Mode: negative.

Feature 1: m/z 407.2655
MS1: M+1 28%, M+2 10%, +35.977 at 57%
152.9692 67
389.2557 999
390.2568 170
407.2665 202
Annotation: Best ion formula, uncertain: C20H39O8-. A better scan would help confirm this. (p = 0.80). Eluted at 509 s.
Assigned peaks: 389.2557 C20H37O7- loss of H2O; 407.2665 precursor

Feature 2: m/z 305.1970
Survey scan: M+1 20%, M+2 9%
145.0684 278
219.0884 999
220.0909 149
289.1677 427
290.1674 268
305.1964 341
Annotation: Best ion formula, uncertain: C15H29O6-. A better scan would help confirm this. Eluted at 514 s.

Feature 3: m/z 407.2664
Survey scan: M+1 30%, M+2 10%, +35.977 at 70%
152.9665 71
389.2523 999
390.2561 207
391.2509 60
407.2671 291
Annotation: Best ion formula, uncertain: C20H39O8-. A better scan would help confirm this. Eluted at 516 s.

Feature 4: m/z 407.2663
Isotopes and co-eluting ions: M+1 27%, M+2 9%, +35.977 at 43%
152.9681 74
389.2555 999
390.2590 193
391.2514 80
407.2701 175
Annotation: Best ion formula, uncertain: C20H39O8-. A better scan would help confirm this. (p = 0.80). Eluted at 497 s.
Assigned peaks: 152.9681 C2HO8-; 389.2555 C20H37O7- loss of H2O; 407.2701 precursor

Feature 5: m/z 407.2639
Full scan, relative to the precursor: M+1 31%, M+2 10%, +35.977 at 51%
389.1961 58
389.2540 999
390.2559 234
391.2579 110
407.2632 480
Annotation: Best ion formula, uncertain: C20H39O8-. A better scan would help confirm this. (p = 0.80). Eluted at 501 s.
Assigned peaks: 389.2540 C20H37O7- loss of H2O; 407.2632 precursor

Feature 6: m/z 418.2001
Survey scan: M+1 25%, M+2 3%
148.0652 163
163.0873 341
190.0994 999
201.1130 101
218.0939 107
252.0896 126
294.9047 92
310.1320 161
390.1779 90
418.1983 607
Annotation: Best ion formula, uncertain: C22H24N7O2-. A better scan would help confirm this. (p = 0.83). Eluted at 326 s.
Assigned peaks: 148.0652 C8H8N2O-•; 163.0873 C9H11N2O-; 190.0994 C10H12N3O-; 218.0939 C11H12N3O2-; 252.0896 C13H10N5O-; 310.1320 C16H16N5O2-; 418.1983 precursor
Ranked candidates for C22H25N7O2 [M-H]-: Cn1cc(-c2[nH]c3cc(NC(=O)C(N)C4CCCCC4)cc4c3c2C=NNC4=O)cn1: 24%; Cc1n[nH]c(C)c1Cc1c(C(=O)N2CCC(c3ccnc4ccnn34)CC2)noc1C: 3%; none of these: 73%

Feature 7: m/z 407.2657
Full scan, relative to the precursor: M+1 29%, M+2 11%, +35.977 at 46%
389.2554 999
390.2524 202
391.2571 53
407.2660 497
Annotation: Best ion formula, uncertain: C20H39O8-. A better scan would help confirm this. (p = 0.80). Eluted at 499 s.
Assigned peaks: 389.2554 C20H37O7- loss of H2O; 407.2660 precursor

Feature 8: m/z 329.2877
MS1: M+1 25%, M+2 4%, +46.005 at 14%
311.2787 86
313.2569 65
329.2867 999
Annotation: Best ion formula, uncertain: C20H41OS-. A better scan would help confirm this. (p = 0.78). Eluted at 512 s.
Assigned peaks: 311.2787 C20H39S- loss of H2O; 313.2569 C19H37OS- loss of CH4; 329.2867 precursor

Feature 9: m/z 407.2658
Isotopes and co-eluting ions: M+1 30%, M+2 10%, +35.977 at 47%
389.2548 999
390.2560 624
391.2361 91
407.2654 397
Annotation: Best ion formula, uncertain: C20H39O8-. A better scan would help confirm this. (p = 0.80). Eluted at 496 s.
Assigned peaks: 389.2548 C20H37O7- loss of H2O; 407.2654 precursor

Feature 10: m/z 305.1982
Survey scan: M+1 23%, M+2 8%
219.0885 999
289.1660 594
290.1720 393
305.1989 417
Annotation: Best ion formula, uncertain: C15H29O6-. A better scan would help confirm this. (p = 0.79). Eluted at 517 s.
Assigned peaks: 219.0885 C9H15O6- loss of C6H14; 289.1660 C14H25O6- loss of CH4; 305.1989 precursor

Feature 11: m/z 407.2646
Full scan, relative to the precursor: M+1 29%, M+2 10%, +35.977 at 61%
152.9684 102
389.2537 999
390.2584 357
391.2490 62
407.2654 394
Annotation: Best ion formula, uncertain: C24H39O3S-. A better scan would help confirm this. (p = 0.74). Eluted at 510 s.
Assigned peaks: 389.2537 C24H37O2S- loss of H2O; 407.2654 precursor

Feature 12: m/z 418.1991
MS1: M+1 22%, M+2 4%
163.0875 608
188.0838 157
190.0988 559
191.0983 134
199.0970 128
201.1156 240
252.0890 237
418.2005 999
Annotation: Likely formula C22H25N7O2 ([M-H]-, ion C22H24N7O2-). (p = 0.75). Eluted at 322 s.
Assigned peaks: 163.0875 C9H11N2O-; 188.0838 C10H10N3O-; 190.0988 C10H12N3O-; 252.0890 C13H10N5O-; 418.2005 precursor

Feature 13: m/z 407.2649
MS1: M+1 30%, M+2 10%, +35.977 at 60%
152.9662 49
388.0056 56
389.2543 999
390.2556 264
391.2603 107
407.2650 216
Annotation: Best ion formula, uncertain: C24H39O3S-. A better scan would help confirm this. Eluted at 513 s.

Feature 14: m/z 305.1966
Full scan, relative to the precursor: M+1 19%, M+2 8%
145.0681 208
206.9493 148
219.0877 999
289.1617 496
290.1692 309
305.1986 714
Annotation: Best ion formula, uncertain: C15H29O6-. A better scan would help confirm this. Eluted at 506 s.

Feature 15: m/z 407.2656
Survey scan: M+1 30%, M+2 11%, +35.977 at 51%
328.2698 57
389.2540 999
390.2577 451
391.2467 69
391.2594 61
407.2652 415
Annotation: Best ion formula, uncertain: C20H39O8-. A better scan would help confirm this. (p = 0.80). Eluted at 504 s.
Assigned peaks: 389.2540 C20H37O7- loss of H2O; 407.2652 precursor

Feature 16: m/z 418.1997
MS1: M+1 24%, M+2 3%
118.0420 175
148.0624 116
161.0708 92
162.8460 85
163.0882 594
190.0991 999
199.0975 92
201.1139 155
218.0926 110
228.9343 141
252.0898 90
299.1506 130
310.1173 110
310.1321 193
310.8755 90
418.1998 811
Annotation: Likely formula C22H25N7O2 ([M-H]-, ion C22H24N7O2-). (p = 0.73). Eluted at 324 s.
Assigned peaks: 118.0420 C6H4N3-; 148.0624 C6H6N5-; 163.0882 C9H11N2O-; 190.0991 C10H12N3O-; 201.1139 C11H13N4-; 218.0926 C9H10N6O-•; 252.0898 C13H10N5O-; 299.1506 C16H19N4O2-; 310.1173 C15H14N6O2-•; 310.1321 C16H16N5O2-; 418.1998 precursor

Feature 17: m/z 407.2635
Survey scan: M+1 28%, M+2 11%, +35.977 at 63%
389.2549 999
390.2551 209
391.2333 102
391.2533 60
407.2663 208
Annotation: Best ion formula, uncertain: C24H39O3S-. A better scan would help confirm this. Eluted at 512 s.

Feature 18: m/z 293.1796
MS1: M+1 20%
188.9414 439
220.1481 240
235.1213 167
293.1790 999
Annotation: Ion formula C14H29O4S-; adduct and structure open. A better scan would help confirm this. Eluted at 435 s.

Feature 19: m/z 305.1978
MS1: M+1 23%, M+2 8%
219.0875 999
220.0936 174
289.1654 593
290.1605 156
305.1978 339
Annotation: Best ion formula, uncertain: C15H29O6-. A better scan would help confirm this. (p = 0.79). Eluted at 516 s.
Assigned peaks: 219.0875 C9H15O6- loss of C6H14; 289.1654 C14H25O6- loss of CH4; 305.1978 precursor

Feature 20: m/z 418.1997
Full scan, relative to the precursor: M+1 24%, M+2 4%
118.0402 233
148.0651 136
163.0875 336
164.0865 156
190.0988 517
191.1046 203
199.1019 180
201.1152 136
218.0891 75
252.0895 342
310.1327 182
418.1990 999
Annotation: Likely formula C22H25N7O2 ([M-H]-, ion C22H24N7O2-). (p = 0.74). Eluted at 323 s.
Assigned peaks: 118.0402 C6H4N3-; 148.0651 C8H8N2O-•; 163.0875 C9H11N2O-; 190.0988 C10H12N3O-; 201.1152 C11H13N4-; 252.0895 C13H10N5O-; 418.1990 precursor

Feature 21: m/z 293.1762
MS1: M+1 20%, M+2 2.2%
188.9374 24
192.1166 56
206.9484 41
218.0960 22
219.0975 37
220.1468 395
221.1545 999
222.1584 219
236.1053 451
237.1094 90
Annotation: Tentatively CC(C)(C)C1=CC(O)(CCC(=O)O)C=C(C(C)(C)C)C1=O or a related isomer (C17H26O4, [M-H]-). (p = 0.51). Eluted at 330 s.
Assigned peaks: 220.1468 C14H20O2-•; 221.1545 C14H21O2- loss of C3H4O2; 236.1053 C13H16O4-•
Ranked candidates for C17H26O4 [M-H]-: CC(C)(C)C1=CC(O)(CCC(=O)O)C=C(C(C)(C)C)C1=O: 43%; 2-(3,5-ditert-butyl-4-hydroxyphenoxy)propanoic acid, CC(Oc1cc(C(C)(C)C)c(O)c(C(C)(C)C)c1)C(=O)O: 10%; none of these: 47%

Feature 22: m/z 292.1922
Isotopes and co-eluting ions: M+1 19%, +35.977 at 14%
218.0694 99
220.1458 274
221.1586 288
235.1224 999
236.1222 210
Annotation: Formula candidates: C17H26NO3- (score 0.40, explains 35%). Eluted at 378 s.

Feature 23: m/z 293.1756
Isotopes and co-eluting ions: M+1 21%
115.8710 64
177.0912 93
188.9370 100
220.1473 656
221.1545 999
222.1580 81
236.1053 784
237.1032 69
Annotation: Tentatively CC(C)(C)C1=CC(O)(CCC(=O)O)C=C(C(C)(C)C)C1=O or a related isomer (C17H26O4, [M-H]-). (p = 0.51). Eluted at 321 s.
Assigned peaks: 177.0912 C11H13O2-; 220.1473 C14H20O2-•; 221.1545 C14H21O2- loss of C3H4O2; 236.1053 C13H16O4-•
Ranked candidates for C17H26O4 [M-H]-: CC(C)(C)C1=CC(O)(CCC(=O)O)C=C(C(C)(C)C)C1=O: 44%; 2-(3,5-ditert-butyl-4-hydroxyphenoxy)propanoic acid, CC(Oc1cc(C(C)(C)C)c(O)c(C(C)(C)C)c1)C(=O)O: 10%; none of these: 46%

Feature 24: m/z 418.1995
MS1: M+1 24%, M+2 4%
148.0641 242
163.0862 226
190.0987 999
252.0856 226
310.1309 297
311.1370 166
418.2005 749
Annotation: Best ion formula, uncertain: C22H24N7O2-. A better scan would help confirm this. (p = 0.83). Eluted at 321 s.
Assigned peaks: 148.0641 C8H8N2O-•; 163.0862 C7H9N5-•; 190.0987 C10H12N3O-; 310.1309 C16H16N5O2-; 418.2005 precursor
Ranked candidates for C22H25N7O2 [M-H]-: Cn1cc(-c2[nH]c3cc(NC(=O)C(N)C4CCCCC4)cc4c3c2C=NNC4=O)cn1: 24%; Cc1n[nH]c(C)c1Cc1c(C(=O)N2CCC(c3ccnc4ccnn34)CC2)noc1C: 3%; none of these: 73%

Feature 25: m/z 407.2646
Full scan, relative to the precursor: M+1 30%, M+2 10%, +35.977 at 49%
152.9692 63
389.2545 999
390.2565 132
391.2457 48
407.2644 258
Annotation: Best ion formula, uncertain: C20H39O8-. A better scan would help confirm this. (p = 0.80). Eluted at 503 s.
Assigned peaks: 389.2545 C20H37O7- loss of H2O; 407.2644 precursor

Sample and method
MS platform: Bruker timsTOF
Run type: blank
Title: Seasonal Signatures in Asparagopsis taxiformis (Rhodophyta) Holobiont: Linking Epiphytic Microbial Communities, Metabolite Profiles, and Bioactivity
